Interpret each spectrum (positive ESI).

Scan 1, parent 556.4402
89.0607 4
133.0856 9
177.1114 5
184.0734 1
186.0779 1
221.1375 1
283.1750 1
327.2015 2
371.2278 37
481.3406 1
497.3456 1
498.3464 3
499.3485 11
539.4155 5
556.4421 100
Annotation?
[M+NH4]+ of C28H58O9; a weak lead is Octaethylene glycol monododecyl ether, CCCCCCCCCCCCOCCOCCOCCOCCOCCOCCOCCOCCO or something close to it. Class: Organooxygen compounds. Retention 96 s.
Possible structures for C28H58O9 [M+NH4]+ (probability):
Octaethylene glycol monododecyl ether, CCCCCCCCCCCCOCCOCCOCCOCCOCCOCCOCCOCCO: 0.57
other: 0.43
Assigned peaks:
556.4421 precursor
539.4155 C28H59O9+ loss of NH3
371.2278 C16H35O9+
327.2015 C14H31O8+
177.1114 C8H17O4+
133.0856 C6H13O3+
89.0607 C4H9O2+

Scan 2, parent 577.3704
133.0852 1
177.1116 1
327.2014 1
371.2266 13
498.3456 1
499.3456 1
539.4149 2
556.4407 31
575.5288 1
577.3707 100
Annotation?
Composition C28H58KO9+; not identified further. Another ion of the same compound would help confirm this. Retention 96 s.

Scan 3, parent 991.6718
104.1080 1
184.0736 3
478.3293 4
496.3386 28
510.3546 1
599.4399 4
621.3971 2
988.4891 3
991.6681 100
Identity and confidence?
Ion formula probably C48H101N2O14P2+. Retention 97 s.
Assigned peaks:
991.6681 precursor
510.3546 C25H53NO7P+
496.3386 C24H51NO7P+
184.0736 C5H15NO4P+

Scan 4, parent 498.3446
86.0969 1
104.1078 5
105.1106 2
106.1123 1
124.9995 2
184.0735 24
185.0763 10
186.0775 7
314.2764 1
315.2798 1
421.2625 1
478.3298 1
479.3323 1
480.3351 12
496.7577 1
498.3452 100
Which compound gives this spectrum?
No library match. Formula: undetermined. Losses from the precursor: H2O to 480.3351. Small ions: 104.1078 C5H14NO+. Retention 99 s.

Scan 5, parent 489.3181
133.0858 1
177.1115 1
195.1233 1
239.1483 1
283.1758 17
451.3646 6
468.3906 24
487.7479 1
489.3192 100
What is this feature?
Composition C24H50KO7+; not identified further. Another ion of the same compound would help confirm this. Retention 101 s.

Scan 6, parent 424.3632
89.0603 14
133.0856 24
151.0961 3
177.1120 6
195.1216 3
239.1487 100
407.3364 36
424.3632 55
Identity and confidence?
Likely Laureth-5, CCCCCCCCCCCCOCCOCCOCCOCCOCCO or a close isomer (C22H46O6, [M+NH4]+). Class: Organooxygen compounds. Retention 106 s.
Possible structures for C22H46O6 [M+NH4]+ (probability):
Laureth-5, CCCCCCCCCCCCOCCOCCOCCOCCOCCO: 0.78
CCCCCCCCCCC(C)OCCOCCOCCOCCOCCO: 0.04
other: 0.18
Assigned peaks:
424.3632 precursor
407.3364 C22H47O6+ loss of NH3
239.1487 C10H23O6+

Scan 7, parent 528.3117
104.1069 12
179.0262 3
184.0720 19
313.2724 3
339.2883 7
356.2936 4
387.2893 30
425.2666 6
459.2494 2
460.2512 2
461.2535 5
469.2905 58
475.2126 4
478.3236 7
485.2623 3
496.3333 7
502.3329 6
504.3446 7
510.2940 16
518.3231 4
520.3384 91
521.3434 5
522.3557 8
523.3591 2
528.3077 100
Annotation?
Ion formula probably C27H47NO7P+. This scan alone may not settle the call. Retention 107 s.

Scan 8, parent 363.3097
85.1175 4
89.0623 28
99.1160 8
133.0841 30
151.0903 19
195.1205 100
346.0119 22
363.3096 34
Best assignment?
Composition C20H43O5+; not identified further. This scan alone may not settle the call. Some main peaks are unassigned, so the spectrum may be mixed. Retention 108 s.

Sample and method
Sample origin: Mus musculus
Time: 10 months
Material: plasma
Treatment: maternal Mediterranean diet plus BPA
Dataset: Metabolomics Workbench ST000670 - GNPS - Exposure to high fat diets and bisphenol
